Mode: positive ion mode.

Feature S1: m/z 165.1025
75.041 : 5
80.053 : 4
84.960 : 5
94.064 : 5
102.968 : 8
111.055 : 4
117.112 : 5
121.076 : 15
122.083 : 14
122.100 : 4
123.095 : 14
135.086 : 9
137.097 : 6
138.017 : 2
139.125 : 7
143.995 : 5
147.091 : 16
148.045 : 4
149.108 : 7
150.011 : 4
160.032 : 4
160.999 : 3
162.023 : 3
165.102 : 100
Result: Likely formula C9H12N2O ([M+H]+, ion C9H13N2O+). RT 0.7 min.

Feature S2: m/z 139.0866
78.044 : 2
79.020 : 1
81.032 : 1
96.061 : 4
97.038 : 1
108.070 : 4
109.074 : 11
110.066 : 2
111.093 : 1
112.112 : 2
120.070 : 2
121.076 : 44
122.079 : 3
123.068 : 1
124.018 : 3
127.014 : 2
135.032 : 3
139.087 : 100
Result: Likely formula C7H10N2O ([M+H]+, ion C7H11N2O+). This scan alone may not settle the call. RT 0.9 min.
Ranked candidates for C7H10N2O [M+H]+: 2-(3-methylpyrazin-2-yl)ethanol, Cc1nccnc1CCO, p=0.27; 2-(6-methylpyrazin-2-yl)ethanol, Cc1cncc(CCO)n1, p=0.19; 2-(5-methylpyrazin-2-yl)ethanol, Cc1cnc(CCO)cn1, p=0.04; 3-(2-methyl-1H-imidazol-5-yl)prop-2-en-1-ol, Cc1ncc(C=CCO)[nH]1, p=0.03; something else, p=0.47
Peaks: 139.087 C7H11N2O+ (precursor); 121.076 C7H9N2+; 109.074 C6H9N2+

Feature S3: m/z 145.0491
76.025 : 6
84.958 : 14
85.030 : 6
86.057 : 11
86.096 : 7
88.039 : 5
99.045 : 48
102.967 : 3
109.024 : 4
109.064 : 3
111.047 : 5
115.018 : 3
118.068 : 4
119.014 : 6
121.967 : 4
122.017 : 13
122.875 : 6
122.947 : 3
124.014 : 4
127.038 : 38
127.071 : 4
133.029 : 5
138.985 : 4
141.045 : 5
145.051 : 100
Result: Neutral losses: H2O to 127.038. Small ions: 99.045 C5H7O2+, 88.039 C3H6NO2+. RT 0.7 min.

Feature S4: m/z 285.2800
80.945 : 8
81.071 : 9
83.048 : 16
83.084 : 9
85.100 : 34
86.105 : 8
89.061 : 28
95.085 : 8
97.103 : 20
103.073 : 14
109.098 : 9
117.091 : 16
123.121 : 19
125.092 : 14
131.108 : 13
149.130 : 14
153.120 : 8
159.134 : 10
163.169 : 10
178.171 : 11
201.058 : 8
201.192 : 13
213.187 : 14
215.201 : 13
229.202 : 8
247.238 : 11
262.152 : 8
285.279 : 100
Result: Ion formula probably C18H37O2+. This scan alone may not settle the call. RT 0.6 min.

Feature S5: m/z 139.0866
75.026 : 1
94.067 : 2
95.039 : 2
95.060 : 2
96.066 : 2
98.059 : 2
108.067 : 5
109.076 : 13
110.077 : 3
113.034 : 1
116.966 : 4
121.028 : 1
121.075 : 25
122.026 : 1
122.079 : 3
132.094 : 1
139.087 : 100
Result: Likely formula C7H10N2O ([M+H]+, ion C7H11N2O+). This scan alone may not settle the call. RT 0.9 min.
Peaks: 139.087 C7H11N2O+ (precursor); 121.075 C7H9N2+; 109.076 C6H9N2+; 108.067 C6H8N2+•; 98.059 C5H8NO+; 95.060 C5H7N2+

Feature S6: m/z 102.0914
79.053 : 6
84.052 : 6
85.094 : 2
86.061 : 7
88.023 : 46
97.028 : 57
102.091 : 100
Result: Ion formula probably C5H12NO+. Much of the strong signal is not assigned to this ion. RT 0.7 min.

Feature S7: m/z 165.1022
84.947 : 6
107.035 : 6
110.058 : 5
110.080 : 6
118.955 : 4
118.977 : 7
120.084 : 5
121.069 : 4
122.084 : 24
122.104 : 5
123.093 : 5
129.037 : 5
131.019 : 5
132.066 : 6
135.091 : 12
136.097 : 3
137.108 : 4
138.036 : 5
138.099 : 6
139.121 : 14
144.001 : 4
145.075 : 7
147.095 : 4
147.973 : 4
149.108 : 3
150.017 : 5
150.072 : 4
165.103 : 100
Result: Likely formula C9H12N2O ([M+H]+, ion C9H13N2O+). RT 0.7 min.

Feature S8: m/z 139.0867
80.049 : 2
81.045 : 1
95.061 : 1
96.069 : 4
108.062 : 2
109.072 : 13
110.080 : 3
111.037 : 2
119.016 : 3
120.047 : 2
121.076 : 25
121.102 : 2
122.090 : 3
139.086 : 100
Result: Composition C7H11N2O+; not identified further. This scan alone may not settle the call. RT 1.0 min.

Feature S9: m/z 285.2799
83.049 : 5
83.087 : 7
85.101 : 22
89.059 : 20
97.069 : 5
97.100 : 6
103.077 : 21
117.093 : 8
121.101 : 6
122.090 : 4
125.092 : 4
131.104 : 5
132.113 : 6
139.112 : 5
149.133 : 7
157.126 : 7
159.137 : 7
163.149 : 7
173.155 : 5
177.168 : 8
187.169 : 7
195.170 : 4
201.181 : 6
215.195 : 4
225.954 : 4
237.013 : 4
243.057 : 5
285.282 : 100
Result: Small ions: 89.059 C4H9O2+, 85.101 C6H13+. RT 0.5 min.

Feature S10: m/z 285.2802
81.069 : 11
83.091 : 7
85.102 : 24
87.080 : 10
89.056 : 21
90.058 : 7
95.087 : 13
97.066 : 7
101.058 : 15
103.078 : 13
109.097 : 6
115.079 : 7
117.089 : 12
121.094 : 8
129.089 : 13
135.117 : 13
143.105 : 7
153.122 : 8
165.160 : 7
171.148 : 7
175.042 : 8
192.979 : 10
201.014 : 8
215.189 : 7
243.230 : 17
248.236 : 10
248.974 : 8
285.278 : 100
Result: Ion formula probably C18H37O2+. RT 1.1 min.

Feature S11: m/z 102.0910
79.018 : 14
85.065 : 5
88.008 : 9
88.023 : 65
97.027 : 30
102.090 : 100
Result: Ion formula probably C5H12NO+. This scan alone may not settle the call. Much of the strong signal is not assigned to this ion. RT 0.6 min.

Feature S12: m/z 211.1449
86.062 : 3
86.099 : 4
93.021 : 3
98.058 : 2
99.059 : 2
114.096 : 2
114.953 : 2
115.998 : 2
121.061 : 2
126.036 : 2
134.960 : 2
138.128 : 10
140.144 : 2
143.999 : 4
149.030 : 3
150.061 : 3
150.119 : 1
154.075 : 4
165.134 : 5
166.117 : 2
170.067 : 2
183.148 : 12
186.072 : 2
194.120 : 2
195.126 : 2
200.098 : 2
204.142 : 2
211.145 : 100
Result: Tentatively Cyclo(proline-leucine), CC(C)CC1NC(=O)C2CCCN2C1=O or a related isomer (C11H18N2O2, [M+H]+). RT 1.1 min.

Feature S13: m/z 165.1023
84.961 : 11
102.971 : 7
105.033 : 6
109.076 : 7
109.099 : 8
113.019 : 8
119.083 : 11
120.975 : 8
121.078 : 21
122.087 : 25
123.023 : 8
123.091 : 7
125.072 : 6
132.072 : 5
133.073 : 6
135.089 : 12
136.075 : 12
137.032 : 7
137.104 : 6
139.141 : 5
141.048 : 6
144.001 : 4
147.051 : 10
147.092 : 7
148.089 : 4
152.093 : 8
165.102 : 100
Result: Likely formula C9H12N2O ([M+H]+, ion C9H13N2O+). RT 0.7 min.

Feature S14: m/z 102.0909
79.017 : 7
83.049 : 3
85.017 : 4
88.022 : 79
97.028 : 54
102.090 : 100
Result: Ion formula probably C5H12NO+. This scan alone may not settle the call. Much of the strong signal is not assigned to this ion. RT 0.6 min.

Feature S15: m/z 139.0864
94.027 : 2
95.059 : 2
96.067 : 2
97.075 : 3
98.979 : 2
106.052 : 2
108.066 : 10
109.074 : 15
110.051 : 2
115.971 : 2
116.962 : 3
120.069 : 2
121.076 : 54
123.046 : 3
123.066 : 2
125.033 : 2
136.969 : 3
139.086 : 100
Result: Likely formula C7H10N2O ([M+H]+, ion C7H11N2O+). This scan alone may not settle the call. RT 0.9 min.
Peaks: 139.086 C7H11N2O+ (precursor); 121.076 C7H9N2+; 97.075 C5H9N2+; 94.027 C5H4NO+

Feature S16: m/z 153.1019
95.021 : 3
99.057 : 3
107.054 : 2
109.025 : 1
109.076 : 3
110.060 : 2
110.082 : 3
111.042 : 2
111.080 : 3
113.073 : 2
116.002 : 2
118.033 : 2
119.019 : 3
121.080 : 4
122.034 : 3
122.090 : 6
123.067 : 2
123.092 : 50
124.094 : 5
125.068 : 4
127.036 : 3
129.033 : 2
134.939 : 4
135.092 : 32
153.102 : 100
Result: Composition C8H13N2O+; not identified further. This scan alone may not settle the call. RT 0.6 min.
Ranked candidates for C8H12N2O [M+H]+: CCc1cnc(CCO)cn1 (in silico), p=0.06; Cc1cc(N)c(CCO)cn1 (in silico), p=0.04; Cc1cnc(CCO)c(C)n1 (in silico), p=0.03; something else, p=0.87
Peaks: 153.102 C8H13N2O+ (precursor); 135.092 C8H11N2+; 123.092 C7H11N2+; 111.080 C7H11O+; 110.060 C6H8NO+; 109.076 C6H9N2+

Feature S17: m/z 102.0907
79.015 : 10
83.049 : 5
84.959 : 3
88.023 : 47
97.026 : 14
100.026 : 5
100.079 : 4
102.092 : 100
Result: Ion formula probably C5H12NO+. This scan alone may not settle the call. RT 0.7 min.

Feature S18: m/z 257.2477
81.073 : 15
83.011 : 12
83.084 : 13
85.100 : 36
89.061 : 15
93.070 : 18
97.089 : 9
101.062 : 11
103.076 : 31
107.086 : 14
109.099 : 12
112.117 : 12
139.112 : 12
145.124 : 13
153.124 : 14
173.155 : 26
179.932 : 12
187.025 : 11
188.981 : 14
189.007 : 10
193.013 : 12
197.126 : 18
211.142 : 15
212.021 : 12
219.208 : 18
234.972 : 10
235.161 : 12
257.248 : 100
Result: Composition C16H33O2+; not identified further. Much of the strong signal is not assigned to this ion. RT 0.6 min.

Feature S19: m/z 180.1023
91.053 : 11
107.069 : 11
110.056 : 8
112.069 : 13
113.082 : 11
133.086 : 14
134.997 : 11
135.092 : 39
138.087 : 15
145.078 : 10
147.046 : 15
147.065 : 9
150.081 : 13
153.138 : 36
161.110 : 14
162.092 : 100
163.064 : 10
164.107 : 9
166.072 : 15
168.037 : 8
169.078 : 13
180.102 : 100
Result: Composition C10H14NO2+; not identified further. RT 0.8 min.

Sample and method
Instrument: maXis
Method: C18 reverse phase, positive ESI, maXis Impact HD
Run type: blank
Project: HMP cultures full set
MassIVE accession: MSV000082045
